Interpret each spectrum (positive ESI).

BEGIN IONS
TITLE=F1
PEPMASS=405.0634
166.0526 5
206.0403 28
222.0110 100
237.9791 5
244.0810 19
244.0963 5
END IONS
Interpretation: Formula: undetermined. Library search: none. It comes off at 281 s.

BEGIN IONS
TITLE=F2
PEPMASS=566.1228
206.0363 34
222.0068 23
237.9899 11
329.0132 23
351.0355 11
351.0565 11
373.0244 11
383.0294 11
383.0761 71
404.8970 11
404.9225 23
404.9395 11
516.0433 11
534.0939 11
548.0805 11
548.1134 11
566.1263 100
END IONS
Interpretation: Mass differences fit H2O to 548.1134, CH4O to 534.0939. Tentative formulas, best first: C27H21FN3O10+ (77% of fragment height); C30H25KNO8+ (77% of fragment height). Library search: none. It comes off at 281 s.

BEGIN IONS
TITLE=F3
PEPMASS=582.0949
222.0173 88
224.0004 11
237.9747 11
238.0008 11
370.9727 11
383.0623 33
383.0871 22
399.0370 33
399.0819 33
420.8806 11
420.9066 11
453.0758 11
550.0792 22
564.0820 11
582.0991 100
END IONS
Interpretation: Mass differences fit H2O to 564.0820. Tentative formulas, best first: C31H21NO9P+ (89% of fragment height). The first would be C31H20NO9P as [M+H]+. If C31H21NO9P+: fragments: 564.0820 C31H19NO8P+, 399.0819 C24H15O6+, 383.0871 C24H15O5+, 237.9747 C5H5NO8P+. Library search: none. It comes off at 281 s.

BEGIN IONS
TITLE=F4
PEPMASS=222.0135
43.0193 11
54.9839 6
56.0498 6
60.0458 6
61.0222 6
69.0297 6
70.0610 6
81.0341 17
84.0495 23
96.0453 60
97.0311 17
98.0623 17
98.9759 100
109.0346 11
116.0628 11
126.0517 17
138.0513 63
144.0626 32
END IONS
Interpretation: Formula: undetermined. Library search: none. It comes off at 281 s.

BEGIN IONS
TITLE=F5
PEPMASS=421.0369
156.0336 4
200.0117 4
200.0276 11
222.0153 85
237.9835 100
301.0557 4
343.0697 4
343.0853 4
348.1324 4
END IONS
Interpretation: Tentative formulas, best first: C14H17N2O9S2+ (89% of fragment height). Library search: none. It comes off at 282 s.

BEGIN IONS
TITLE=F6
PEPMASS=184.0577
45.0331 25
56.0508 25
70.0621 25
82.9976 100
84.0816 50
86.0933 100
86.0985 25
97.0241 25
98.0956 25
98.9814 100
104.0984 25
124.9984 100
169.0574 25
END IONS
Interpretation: Ion formula C6H11NNaO4+; adduct and structure open. This ion alone may not settle the call. Some main peaks are unassigned, so the spectrum may be mixed. It comes off at 283 s.

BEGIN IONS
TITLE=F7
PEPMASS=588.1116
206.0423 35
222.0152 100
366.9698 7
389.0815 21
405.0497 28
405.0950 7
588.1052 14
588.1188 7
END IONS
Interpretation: Tentative formulas, best first: C30H22NO12+ (100% of fragment height). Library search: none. It comes off at 283 s.

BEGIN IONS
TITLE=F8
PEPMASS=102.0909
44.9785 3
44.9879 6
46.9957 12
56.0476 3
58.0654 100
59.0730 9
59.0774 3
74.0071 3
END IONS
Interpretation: Best ion formula, uncertain: C5H12NO+. (p = 0.82). It comes off at 283 s.
Candidates for C5H11NO [M+H]+, with the chance of each: N-Methylmorpholine, CN1CCOCC1: 0.10; none of these: 0.90
Peak assignments: 58.0654 = C3H8N+

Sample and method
Source: Homo sapiens
Mass spectrometer: ABI Sciex 6600 TripleTOF
Strain: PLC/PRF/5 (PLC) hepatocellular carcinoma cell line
Material: Cultured cells
Genotype: wild type
This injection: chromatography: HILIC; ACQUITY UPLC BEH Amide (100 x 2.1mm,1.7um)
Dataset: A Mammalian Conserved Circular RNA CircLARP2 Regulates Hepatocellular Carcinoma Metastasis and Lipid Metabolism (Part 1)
